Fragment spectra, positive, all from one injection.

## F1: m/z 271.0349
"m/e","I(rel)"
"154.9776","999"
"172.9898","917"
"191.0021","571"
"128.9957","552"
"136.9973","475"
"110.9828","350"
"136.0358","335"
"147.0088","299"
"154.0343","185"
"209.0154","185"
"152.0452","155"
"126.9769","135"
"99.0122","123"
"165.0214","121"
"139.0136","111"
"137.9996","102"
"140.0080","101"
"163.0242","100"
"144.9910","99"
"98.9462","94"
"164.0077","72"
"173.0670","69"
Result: Low-mass fragments fit 152.0452 C6H6N3O2+, 139.0136 C5H3N2O3+. Elutes at 0.5 min.

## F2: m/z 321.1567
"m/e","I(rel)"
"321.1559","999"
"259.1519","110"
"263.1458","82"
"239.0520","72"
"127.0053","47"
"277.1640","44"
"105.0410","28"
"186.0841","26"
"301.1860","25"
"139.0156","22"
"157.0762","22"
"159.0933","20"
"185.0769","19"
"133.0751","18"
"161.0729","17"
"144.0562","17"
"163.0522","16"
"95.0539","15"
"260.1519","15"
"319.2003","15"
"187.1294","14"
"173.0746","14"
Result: Low-mass fragments fit 157.0762 C10H9N2+. Elutes at 3.2 min.

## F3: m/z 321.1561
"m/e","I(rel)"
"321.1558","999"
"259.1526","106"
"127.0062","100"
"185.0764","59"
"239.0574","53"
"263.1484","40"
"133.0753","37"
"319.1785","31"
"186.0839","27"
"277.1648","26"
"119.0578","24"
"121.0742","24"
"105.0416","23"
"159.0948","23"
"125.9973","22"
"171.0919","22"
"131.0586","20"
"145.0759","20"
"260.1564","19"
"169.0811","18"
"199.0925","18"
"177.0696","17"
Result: Precursor loses CO2 to 277.1648. Low-mass fragments fit 171.0919 C11H11N2+, 145.0759 C9H9N2+, 133.0753 C8H9N2+. Elutes at 3.2 min.

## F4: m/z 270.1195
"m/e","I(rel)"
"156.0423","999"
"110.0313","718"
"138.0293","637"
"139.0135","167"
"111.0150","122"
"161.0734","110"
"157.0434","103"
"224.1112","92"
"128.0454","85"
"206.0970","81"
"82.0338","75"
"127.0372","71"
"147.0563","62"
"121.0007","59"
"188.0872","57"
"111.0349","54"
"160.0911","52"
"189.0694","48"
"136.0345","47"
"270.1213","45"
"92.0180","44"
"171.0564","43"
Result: Ranked ion formulas (unconfirmed): C10H16N5O4+, score 0.11. Low-mass fragments fit 139.0135 C5H3N2O3+, 138.0293 C5H4N3O2+. Elutes at 1.8 min.

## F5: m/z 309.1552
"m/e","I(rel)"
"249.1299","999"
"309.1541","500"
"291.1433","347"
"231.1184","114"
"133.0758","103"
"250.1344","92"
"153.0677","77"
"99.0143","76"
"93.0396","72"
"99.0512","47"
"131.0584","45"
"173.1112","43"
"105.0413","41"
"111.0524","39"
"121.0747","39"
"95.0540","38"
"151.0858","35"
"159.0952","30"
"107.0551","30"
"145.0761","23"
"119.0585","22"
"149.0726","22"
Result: Precursor loses H2O to 291.1433. Low-mass fragments fit 133.0758 C8H9N2+. Elutes at 3.4 min.

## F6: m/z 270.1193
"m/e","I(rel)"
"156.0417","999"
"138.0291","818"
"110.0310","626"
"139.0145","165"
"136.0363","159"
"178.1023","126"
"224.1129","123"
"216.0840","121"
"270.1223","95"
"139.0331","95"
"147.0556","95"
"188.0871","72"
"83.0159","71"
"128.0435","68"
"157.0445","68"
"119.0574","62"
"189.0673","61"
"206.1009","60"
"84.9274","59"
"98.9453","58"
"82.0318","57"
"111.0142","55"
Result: Precursor loses CH2O2 to 224.1129. Low-mass fragments fit 138.0291 C5H4N3O2+. Elutes at 1.7 min.

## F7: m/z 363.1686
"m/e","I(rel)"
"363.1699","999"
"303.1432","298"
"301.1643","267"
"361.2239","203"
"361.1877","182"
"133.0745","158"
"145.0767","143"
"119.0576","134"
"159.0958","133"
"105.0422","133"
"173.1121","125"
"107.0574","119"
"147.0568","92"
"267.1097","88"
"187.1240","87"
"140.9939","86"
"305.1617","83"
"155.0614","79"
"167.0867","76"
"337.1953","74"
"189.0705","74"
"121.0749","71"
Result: No annotation. Elutes at 3.7 min.

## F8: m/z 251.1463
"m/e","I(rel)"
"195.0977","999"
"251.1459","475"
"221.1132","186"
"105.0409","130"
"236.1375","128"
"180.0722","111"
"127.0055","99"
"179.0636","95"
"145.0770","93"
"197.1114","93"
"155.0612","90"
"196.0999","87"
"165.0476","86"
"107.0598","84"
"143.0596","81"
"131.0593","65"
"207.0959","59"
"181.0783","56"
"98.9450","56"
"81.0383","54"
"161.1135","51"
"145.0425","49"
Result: Unknown. Elutes at 3.7 min.

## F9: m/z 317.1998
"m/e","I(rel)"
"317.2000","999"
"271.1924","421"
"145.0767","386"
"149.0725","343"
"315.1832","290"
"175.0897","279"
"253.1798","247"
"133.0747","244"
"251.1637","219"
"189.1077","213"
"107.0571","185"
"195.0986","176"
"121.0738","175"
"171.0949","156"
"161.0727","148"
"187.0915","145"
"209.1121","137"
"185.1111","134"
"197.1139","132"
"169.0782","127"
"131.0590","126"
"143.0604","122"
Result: Precursor loses CH2O2 to 271.1924. Low-mass fragments fit 143.0604 C9H7N2+. Elutes at 3.5 min.

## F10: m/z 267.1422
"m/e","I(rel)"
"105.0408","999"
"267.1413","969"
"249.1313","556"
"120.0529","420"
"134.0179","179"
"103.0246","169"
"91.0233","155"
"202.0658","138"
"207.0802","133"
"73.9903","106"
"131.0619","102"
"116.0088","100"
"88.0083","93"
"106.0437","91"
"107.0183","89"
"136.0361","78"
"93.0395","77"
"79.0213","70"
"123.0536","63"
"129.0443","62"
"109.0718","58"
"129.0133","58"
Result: Precursor loses H2O to 249.1313. Elutes at 2.8 min.

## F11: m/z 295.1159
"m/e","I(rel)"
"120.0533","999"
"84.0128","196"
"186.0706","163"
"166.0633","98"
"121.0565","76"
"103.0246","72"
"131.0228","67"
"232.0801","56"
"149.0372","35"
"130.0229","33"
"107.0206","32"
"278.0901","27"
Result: No confident match or formula. Elutes at 1.5 min.

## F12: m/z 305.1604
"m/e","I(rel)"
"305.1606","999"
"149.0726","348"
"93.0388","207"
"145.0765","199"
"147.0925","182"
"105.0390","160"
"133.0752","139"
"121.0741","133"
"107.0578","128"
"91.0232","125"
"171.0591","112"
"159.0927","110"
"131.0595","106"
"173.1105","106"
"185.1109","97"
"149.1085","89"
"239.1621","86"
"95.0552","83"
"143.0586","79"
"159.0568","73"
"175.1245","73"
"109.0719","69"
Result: Low-mass fragments fit 145.0765 C9H9N2+, 133.0752 C8H9N2+, 131.0595 C8H7N2+. Elutes at 3.7 min.

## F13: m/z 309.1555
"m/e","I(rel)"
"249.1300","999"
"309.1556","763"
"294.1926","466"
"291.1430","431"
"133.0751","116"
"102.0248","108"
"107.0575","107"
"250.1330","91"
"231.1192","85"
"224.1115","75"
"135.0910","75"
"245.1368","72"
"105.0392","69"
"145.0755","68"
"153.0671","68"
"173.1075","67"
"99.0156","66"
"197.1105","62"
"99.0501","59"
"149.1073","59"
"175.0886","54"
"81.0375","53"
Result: Precursor loses H2O to 291.1430. Low-mass fragments fit 173.1075 C11H13N2+, 149.1073 C9H13N2+, 145.0755 C9H9N2+. Elutes at 3.5 min.

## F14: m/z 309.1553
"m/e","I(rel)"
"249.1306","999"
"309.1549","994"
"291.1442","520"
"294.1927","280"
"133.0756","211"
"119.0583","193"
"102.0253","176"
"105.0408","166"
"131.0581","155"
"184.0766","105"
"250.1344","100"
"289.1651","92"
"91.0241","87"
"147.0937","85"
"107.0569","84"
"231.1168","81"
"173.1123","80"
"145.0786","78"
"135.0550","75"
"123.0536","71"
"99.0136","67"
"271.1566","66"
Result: Precursor loses H2O to 291.1442. Low-mass fragments fit 133.0756 C8H9N2+. Elutes at 3.5 min.

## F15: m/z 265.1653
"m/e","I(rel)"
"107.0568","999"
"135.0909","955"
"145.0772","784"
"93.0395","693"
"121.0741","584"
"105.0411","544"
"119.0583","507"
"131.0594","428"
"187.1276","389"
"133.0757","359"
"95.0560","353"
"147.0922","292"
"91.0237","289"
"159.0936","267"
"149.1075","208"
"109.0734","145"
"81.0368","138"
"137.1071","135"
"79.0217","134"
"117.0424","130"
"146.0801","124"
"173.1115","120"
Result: Low-mass fragments fit 149.1075 C9H13N2+, 137.1071 C8H13N2+, 133.0757 C8H9N2+. Elutes at 3.8 min.

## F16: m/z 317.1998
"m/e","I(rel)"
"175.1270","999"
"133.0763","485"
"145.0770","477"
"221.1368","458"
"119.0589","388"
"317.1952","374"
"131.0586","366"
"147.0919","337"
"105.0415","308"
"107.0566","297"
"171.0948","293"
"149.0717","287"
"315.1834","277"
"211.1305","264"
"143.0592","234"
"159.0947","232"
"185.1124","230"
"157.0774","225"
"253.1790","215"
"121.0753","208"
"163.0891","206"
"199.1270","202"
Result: Low-mass fragments fit 147.0919 C9H11N2+, 133.0763 C8H9N2+. Elutes at 3.7 min.

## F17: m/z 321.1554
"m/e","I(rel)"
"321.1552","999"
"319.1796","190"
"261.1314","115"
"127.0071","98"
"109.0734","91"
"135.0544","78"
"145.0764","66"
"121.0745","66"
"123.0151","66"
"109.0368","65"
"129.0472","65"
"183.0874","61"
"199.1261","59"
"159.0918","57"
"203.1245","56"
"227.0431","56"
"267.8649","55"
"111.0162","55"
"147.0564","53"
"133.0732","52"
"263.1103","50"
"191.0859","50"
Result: Low-mass fragments fit 159.0918 C10H11N2+, 145.0764 C9H9N2+. Elutes at 3.1 min.

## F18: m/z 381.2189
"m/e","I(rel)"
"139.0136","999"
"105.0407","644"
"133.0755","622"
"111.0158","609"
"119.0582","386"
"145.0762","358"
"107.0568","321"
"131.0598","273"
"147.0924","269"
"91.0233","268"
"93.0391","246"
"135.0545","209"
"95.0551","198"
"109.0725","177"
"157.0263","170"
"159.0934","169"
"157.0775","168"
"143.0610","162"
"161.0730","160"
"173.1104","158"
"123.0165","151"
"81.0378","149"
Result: Low-mass fragments fit 145.0762 C9H9N2+, 139.0136 C5H3N2O3+, 133.0755 C8H9N2+, 131.0598 C8H7N2+. Elutes at 3.6 min.

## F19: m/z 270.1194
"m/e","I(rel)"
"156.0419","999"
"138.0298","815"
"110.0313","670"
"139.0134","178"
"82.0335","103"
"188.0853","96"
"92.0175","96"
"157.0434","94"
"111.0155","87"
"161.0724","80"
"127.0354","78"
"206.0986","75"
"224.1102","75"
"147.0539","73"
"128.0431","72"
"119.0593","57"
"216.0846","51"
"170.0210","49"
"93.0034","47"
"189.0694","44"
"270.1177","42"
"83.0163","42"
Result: Low-mass fragments fit 139.0134 C5H3N2O3+, 138.0298 C5H4N3O2+. Elutes at 1.7 min.

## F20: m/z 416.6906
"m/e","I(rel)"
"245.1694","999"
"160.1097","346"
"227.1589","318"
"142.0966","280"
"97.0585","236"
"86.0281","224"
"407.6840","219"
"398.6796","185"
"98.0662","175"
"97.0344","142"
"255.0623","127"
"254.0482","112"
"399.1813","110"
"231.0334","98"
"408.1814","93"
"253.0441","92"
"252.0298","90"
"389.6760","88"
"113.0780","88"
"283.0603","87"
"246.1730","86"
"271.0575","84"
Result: Precursor loses H2O to 398.6796. Low-mass fragments fit 142.0966 C6H12N3O+. Elutes at 2.8 min.

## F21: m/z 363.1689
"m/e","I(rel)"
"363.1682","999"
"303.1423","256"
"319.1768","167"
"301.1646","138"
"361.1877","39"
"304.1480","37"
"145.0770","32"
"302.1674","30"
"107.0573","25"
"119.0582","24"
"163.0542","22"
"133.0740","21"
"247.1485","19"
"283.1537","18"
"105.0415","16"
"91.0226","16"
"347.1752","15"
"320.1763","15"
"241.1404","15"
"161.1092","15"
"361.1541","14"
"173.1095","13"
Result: Best ion formula, uncertain: C20H24N2NaO3+. Another ion of the same compound would help confirm this. Elutes at 3.6 min.

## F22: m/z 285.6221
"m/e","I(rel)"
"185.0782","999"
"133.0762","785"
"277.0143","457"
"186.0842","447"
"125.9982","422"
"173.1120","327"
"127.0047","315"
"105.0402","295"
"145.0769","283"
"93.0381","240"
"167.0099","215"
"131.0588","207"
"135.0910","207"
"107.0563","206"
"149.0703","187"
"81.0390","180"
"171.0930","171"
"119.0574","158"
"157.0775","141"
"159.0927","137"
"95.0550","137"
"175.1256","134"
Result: Unknown. Elutes at 3.8 min.

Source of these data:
Organism or sample type: Chroogomphus ochraceus
Mass spectrometer: impact HD
Extract: methanol
Setting: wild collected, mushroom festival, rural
Material: mushroom fruiting body tissue
Study: Mount Pisgah Mushrooms 2019 Samples
